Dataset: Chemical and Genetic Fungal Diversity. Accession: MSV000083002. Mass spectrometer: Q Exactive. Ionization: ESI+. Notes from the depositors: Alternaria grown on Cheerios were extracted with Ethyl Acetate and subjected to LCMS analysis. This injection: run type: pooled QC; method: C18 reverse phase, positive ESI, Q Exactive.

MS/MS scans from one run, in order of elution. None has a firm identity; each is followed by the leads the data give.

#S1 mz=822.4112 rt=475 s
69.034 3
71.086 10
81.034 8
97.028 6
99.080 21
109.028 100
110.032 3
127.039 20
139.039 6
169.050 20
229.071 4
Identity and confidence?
Ion C38H64NO18+, likely [M+NH4]+ of C38H60O18; structure open. Estimated probability 0.88.
Fragment ions: 71.086 C5H11+ | 81.034 C5H5O+ | 97.028 C5H5O2+ | 99.080 C6H11O+ | 109.028 C6H5O2+ | 127.039 C6H7O3+ | 139.039 C7H7O3+ | 169.050 C8H9O4+

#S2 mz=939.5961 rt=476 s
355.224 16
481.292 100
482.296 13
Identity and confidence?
Ion C56H84NaO10+, likely [2M+Na]+ of C28H42O5; structure open. This ion alone may not settle the call. Estimated probability 0.78.
Fragment ions: 355.224 C21H32NaO3+ | 481.292 C28H42NaO5+

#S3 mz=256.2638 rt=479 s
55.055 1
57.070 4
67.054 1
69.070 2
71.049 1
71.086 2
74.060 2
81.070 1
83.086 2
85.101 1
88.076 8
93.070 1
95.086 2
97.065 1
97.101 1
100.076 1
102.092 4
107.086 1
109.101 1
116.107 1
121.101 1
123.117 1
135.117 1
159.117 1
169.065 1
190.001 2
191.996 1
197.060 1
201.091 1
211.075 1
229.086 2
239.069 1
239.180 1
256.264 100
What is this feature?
[M+H]+ of C16H33NO; probably Palmitamide, CCCCCCCCCCCCCCCC(N)=O or a near isomer. Class: Fatty Acyls. Estimated probability 0.84.
Fragment ions: 55.055 C4H7+ | 57.070 C4H9+ loss of C12H25NO | 67.054 C5H7+ loss of C11H27NO | 69.070 C5H9+ loss of C11H25NO | 71.049 C4H7O+ loss of C12H27N | 71.086 C5H11+ loss of C11H23NO | 74.060 C3H8NO+ loss of C13H26 | 81.070 C6H9+ loss of C10H25NO | 83.086 C6H11+ loss of C10H23NO | 85.101 C6H13+ loss of C10H21NO | 88.076 C4H10NO+ loss of C12H24 | 93.070 C7H9+ loss of C9H25NO | 95.086 C7H11+ loss of C9H23NO | 97.065 C6H9O+ loss of C10H25N | 97.101 C7H13+ loss of C9H21NO | 100.076 C5H10NO+ loss of C11H24 | 102.092 C5H12NO+ loss of C11H22 | 107.086 C8H11+ loss of C8H23NO | 109.101 C8H13+ loss of C8H21NO | 116.107 C6H14NO+ loss of C10H20 | 121.101 C9H13+ loss of C7H21NO | 123.117 C9H15+ loss of C7H19NO | 135.117 C10H15+ loss of C6H19NO | 256.264 precursor
Ranked candidates for C16H33NO [M+H]+: Palmitamide, CCCCCCCCCCCCCCCC(N)=O (84%) | none of these (16%)

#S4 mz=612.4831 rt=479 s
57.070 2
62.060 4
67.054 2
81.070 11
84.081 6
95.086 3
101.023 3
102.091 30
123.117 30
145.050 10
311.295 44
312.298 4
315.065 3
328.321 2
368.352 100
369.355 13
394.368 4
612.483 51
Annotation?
Ion formula probably C35H66NO7+. Estimated probability 0.62.
Fragment ions: 81.070 C6H9+ | 84.081 C5H10N+ | 102.091 C5H12NO+ | 123.117 C9H15+ | 145.050 C6H9O4+ | 311.295 C20H39O2+ | 368.352 C23H46NO2+ | 394.368 C25H48NO2+ | 612.483 precursor
Ranked candidates for C35H65NO7 [M+H]+: CCCCCCCCCCCCCCCCCC(=O)OCCN1C(C)(C)CC(OC(=O)CCC(=O)OCCO)CC1(C)C (in silico) (20%) | none of these (80%)

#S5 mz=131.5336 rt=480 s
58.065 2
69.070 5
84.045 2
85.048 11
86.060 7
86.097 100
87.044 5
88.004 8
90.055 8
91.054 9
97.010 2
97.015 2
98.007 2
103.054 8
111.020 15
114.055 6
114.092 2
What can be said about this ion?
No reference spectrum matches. No confident formula.

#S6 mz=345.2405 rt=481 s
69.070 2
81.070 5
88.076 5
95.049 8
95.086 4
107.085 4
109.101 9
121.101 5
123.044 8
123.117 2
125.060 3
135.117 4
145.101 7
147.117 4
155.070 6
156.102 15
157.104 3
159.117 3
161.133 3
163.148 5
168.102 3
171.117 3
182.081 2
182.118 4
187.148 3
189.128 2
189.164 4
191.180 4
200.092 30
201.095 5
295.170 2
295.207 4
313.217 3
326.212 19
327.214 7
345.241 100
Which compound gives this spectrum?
Ion formula C20H34NaO3+; adduct and structure open. This ion alone may not settle the call.

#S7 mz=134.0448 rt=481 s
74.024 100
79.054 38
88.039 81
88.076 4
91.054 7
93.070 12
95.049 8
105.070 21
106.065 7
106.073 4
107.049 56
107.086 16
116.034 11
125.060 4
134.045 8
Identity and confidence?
Tentatively Aspartic acid, NC(CC(=O)O)C(=O)O (C4H7NO4, [M+H]+). Class: Carboxylic acids and derivatives. Estimated probability 0.56.
Fragment ions: 74.024 C2H4NO2+ loss of C2H4O2 | 88.039 C3H6NO2+ loss of CH2O2 | 116.034 C4H6NO3+ loss of H2O | 134.045 precursor
Ranked candidates for C4H7NO4 [M+H]+: Aspartic acid, NC(CC(=O)O)C(=O)O (56%) | 2-acetyloxy-2-aminoacetic acid, CC(=O)OC(N)C(=O)O (3%) | none of these (41%)

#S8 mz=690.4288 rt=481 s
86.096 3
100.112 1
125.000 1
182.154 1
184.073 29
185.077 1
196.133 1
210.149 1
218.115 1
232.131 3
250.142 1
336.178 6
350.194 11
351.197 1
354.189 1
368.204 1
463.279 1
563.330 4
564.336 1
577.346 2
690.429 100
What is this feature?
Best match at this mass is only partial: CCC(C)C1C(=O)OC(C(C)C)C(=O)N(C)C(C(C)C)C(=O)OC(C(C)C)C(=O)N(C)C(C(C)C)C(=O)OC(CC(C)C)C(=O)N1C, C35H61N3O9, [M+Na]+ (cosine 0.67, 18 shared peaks). No confident formula. Low-mass fragments fit 86.096 C5H12N+.

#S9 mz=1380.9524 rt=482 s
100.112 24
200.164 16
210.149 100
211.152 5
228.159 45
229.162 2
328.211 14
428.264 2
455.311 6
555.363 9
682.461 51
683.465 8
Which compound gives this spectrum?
Tentatively Enniatin A, CCC(C)C1C(=O)OC(C(C)C)C(=O)N(C)C(C(C)CC)C(=O)OC(C(C)C)C(=O)N(C)C(C(C)CC)C(=O)OC(C(C)C)C(=O)N1C or a related isomer (C36H63N3O9, [2M+NH4]+). Class: Peptidomimetics. This ion alone may not settle the call. Estimated probability 0.50.
Fragment ions: 100.112 C6H14N+ | 200.164 C11H22NO2+ | 210.149 C12H20NO2+ | 228.159 C12H22NO3+ | 328.211 C17H30NO5+ | 455.311 C24H43N2O6+

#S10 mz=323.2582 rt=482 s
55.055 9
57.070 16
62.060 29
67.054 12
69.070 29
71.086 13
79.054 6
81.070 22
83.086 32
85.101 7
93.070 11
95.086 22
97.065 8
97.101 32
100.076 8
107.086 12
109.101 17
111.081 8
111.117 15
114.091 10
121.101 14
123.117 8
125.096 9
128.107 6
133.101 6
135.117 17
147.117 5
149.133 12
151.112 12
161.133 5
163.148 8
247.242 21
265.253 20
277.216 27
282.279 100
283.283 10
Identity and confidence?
Ion C20H35O3+, likely [M+H]+ of C20H34O3; structure open. Estimated probability 0.81.
Fragment ions: 55.055 C4H7+ | 57.070 C4H9+ | 67.054 C5H7+ | 69.070 C5H9+ | 71.086 C5H11+ | 79.054 C6H7+ | 81.070 C6H9+ | 83.086 C6H11+ | 85.101 C6H13+ | 93.070 C7H9+ | 95.086 C7H11+ | 97.065 C6H9O+ | 97.101 C7H13+ | 107.086 C8H11+ | 109.101 C8H13+ | 111.081 C7H11O+ | 111.117 C8H15+ | 121.101 C9H13+ | 123.117 C9H15+ | 125.096 C8H13O+ loss of C12H22O2 | 133.101 C10H13+ loss of C10H22O3 | 135.117 C10H15+ loss of C10H20O3 | 147.117 C11H15+ loss of C9H20O3 | 149.133 C11H17+ loss of C9H18O3 | 151.112 C10H15O+ loss of C10H20O2 | 161.133 C12H17+ loss of C8H18O3 | 163.148 C12H19+ loss of C8H16O3 | 247.242 C18H31+ loss of C2H4O3 | 265.253 C18H33O+ loss of C2H2O2 | 277.216 C18H29O2+ loss of C2H6O

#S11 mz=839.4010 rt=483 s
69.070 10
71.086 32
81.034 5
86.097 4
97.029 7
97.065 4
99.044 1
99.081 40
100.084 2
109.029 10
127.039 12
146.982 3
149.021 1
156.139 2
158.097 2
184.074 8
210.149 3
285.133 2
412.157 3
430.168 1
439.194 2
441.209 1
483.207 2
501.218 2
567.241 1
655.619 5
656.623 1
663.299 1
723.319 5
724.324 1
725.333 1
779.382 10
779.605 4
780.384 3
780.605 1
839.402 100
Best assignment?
Ion formula probably C40H64NaO17+. This ion alone may not settle the call. Estimated probability 0.72.
Fragment ions: 69.070 C5H9+ | 71.086 C5H11+ | 81.034 C5H5O+ | 97.029 C5H5O2+ | 97.065 C6H9O+ | 99.081 C6H11O+ | 109.029 C6H5O2+ | 127.039 C6H7O3+ | 184.074 C9H12O4+• | 439.194 C20H32NaO9+ | 483.207 C20H35O13+ | 501.218 C20H37O14+ | 723.319 C34H52NaO15+ loss of C6H12O2 | 779.382 C38H60NaO15+ loss of C2H4O2 | 839.402 precursor

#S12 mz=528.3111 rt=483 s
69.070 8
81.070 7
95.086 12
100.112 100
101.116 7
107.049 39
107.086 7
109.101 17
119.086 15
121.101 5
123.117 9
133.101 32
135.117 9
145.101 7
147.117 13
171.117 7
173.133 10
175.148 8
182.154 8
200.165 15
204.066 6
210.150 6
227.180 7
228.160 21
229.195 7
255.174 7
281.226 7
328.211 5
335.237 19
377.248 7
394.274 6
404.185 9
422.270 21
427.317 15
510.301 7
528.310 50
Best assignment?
Ion C34H42NO4+, likely [M+H]+ of C34H41NO4; structure open. Estimated probability 0.82.
Fragment ions: 69.070 C5H9+ | 81.070 C6H9+ | 95.086 C7H11+ | 100.112 C6H14N+ | 107.049 C7H7O+ | 107.086 C8H11+ | 109.101 C8H13+ | 119.086 C9H11+ | 121.101 C9H13+ | 123.117 C9H15+ | 133.101 C10H13+ | 135.117 C10H15+ | 145.101 C11H13+ | 147.117 C11H15+ | 171.117 C13H15+ | 173.133 C13H17+ | 175.148 C13H19+ | 182.154 C11H20NO+ | 200.165 C11H22NO2+ | 204.066 C11H10NO3+ | 210.150 C12H20NO2+ | 227.180 C17H23+ | 228.160 C12H22NO3+ | 229.195 C17H25+ | 255.174 C18H23O+ | 281.226 C21H29+ | 335.237 C24H31O+ loss of C10H11NO3 | 377.248 C26H33O2+ loss of C8H9NO2 | 394.274 C26H36NO2+ loss of C8H6O2 | 404.185 C25H26NO4+ loss of C9H16 | 422.270 C27H36NO3+ loss of C7H6O | 510.301 C34H40NO3+ loss of H2O | 528.310 precursor
Ranked candidates for C34H41NO4 [M+H]+: Phomapyrrolidone B, CC1=CC2(C)C(=C(C)C3C4CC(C)CC(C)C4C4Oc5ccc(cc5)CC5C(O)=NC(=O)C5C(=O)C2C43)C1C (6%) | C=CC(C)=CC1(C)C=C(C)C2C3CC(C)CC(C)C3C3Oc4ccc(cc4)CC4C(=O)NC(=O)C4C(=O)C1C32 (4%) | CC1=CC2(C)C(=C(C)C3C4CC(C)CC(C)C4C4Oc5ccc(cc5)CC5(O)C=C(C(=O)C2C43)C(O)=N5)C1C (4%) | none of these (86%)

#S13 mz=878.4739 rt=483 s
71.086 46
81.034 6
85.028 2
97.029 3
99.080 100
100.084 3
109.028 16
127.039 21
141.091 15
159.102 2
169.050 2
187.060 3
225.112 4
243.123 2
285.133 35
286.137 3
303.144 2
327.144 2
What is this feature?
Ion formula probably C42H72NO18+. Estimated probability 0.57.
Fragment ions: 71.086 C5H11+ | 81.034 C5H5O+ | 99.080 C6H11O+ | 109.028 C6H5O2+ | 127.039 C6H7O3+ | 141.091 C8H13O2+ | 285.133 C14H21O6+

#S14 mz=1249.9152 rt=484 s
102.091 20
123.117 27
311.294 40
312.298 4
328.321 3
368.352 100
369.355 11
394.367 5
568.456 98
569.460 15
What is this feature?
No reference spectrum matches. No confident formula. Low-mass fragments fit 123.117 C9H15+, 102.091 C5H12NO+.

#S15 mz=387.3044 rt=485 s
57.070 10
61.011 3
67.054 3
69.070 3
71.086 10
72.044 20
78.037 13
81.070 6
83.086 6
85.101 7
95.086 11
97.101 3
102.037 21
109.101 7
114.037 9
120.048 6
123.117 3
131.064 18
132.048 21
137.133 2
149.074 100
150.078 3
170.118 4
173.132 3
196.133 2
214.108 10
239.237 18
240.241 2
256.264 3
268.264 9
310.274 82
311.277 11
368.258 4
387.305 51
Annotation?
Ion C21H43N2O2S+, likely [M+H]+ of C21H42N2O2S; structure open. Estimated probability 0.81.
Fragment ions: 57.070 C4H9+ | 71.086 C5H11+ | 72.044 C3H6NO+ | 78.037 C2H8NS+ | 81.070 C6H9+ | 83.086 C6H11+ | 85.101 C6H13+ | 95.086 C7H11+ | 102.037 C4H8NS+ | 109.101 C8H13+ | 114.037 C5H8NS+ | 120.048 C4H10NOS+ | 131.064 C5H11N2S+ | 132.048 C5H10NOS+ | 149.074 C5H13N2OS+ | 170.118 C9H16NO2+ | 239.237 C16H31O+ loss of C5H12N2OS | 268.264 C17H34NO+ loss of C4H9NOS | 310.274 C19H36NO2+ loss of C2H7NS | 387.305 precursor
Ranked candidates for C21H42N2O2S [M+H]+: CCCCCCCCCCCCCCCC(=O)NCCC(=O)NCCS (in silico) (14%) | none of these (86%)
